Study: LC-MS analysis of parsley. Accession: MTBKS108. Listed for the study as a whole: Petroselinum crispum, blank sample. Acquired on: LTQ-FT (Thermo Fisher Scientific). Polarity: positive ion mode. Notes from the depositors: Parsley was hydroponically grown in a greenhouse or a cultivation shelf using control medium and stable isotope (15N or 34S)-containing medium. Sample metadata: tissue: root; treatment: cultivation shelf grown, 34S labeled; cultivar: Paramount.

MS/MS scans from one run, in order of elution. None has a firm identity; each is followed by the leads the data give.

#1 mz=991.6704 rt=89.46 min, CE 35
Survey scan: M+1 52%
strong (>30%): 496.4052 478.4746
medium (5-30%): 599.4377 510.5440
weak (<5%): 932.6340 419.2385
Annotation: A weak lead: LPC 16:0, C24H50NO7P, [2M+H]+. Another ion of the same compound would help confirm this.

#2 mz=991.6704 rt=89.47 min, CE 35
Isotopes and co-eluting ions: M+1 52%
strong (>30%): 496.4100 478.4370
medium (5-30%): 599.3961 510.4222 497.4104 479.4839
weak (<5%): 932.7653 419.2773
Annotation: A weak lead: LPC 16:0, C24H50NO7P, [2M+H]+. Another ion of the same compound would help confirm this.

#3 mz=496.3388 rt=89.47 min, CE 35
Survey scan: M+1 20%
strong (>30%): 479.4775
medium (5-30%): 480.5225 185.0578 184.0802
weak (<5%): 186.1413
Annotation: Ion formula probably C24H51NO7P+. This scan alone may not settle the call. Much of the strong signal is not assigned to this ion.

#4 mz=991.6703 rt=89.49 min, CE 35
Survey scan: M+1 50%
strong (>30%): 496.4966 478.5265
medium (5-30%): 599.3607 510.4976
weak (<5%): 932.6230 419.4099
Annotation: A weak lead: LPC 16:0, C24H50NO7P, [2M+H]+. Another ion of the same compound would help confirm this.

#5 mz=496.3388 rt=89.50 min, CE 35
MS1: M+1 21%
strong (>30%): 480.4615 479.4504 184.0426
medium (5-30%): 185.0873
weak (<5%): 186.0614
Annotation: Ion formula probably C24H51NO7P+. This scan alone may not settle the call. Much of the strong signal is not assigned to this ion.

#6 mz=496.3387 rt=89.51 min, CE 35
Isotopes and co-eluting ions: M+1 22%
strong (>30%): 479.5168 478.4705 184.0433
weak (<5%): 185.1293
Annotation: Ion formula probably C24H51NO7P+. Much of the strong signal is not assigned to this ion.

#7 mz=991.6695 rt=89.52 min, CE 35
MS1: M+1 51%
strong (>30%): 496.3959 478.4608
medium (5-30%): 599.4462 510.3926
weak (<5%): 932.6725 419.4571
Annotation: A weak lead: LPC 16:0, C24H50NO7P, [2M+H]+. Another ion of the same compound would help confirm this.

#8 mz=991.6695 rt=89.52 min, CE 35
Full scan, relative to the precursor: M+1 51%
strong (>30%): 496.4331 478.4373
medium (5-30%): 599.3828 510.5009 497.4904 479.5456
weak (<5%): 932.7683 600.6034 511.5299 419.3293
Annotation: A weak lead: LPC 16:0, C24H50NO7P, [2M+H]+. Another ion of the same compound would help confirm this.

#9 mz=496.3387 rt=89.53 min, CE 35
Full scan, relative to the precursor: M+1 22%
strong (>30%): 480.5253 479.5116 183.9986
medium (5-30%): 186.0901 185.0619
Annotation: Ion formula probably C24H51NO7P+. This scan alone may not settle the call. Much of the strong signal is not assigned to this ion.

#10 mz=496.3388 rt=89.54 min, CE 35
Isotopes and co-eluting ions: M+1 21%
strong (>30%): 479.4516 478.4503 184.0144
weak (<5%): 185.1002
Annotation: Ion formula probably C24H51NO7P+. This scan alone may not settle the call. Much of the strong signal is not assigned to this ion.

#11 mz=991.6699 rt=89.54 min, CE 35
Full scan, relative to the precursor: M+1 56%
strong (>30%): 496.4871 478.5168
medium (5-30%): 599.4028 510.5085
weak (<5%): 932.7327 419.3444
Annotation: A weak lead: LPC 16:0, C24H50NO7P, [2M+H]+. Another ion of the same compound would help confirm this.

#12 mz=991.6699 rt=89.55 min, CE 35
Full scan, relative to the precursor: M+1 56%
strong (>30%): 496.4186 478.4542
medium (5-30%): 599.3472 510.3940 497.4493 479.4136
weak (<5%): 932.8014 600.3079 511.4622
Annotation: A weak lead: LPC 16:0, C24H50NO7P, [2M+H]+. Another ion of the same compound would help confirm this.

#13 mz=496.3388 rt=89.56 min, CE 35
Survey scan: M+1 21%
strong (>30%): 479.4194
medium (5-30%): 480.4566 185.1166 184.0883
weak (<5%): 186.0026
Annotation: Ion formula probably C24H51NO7P+. This scan alone may not settle the call. Much of the strong signal is not assigned to this ion.

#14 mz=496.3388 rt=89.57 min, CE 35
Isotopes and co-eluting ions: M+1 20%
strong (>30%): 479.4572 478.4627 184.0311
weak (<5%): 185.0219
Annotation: Ion formula probably C24H51NO7P+. This scan alone may not settle the call. Much of the strong signal is not assigned to this ion.

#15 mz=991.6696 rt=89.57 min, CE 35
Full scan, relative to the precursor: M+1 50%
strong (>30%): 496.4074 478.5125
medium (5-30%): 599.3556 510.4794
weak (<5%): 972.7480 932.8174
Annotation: A weak lead: LPC 16:0, C24H50NO7P, [2M+H]+. Another ion of the same compound would help confirm this.
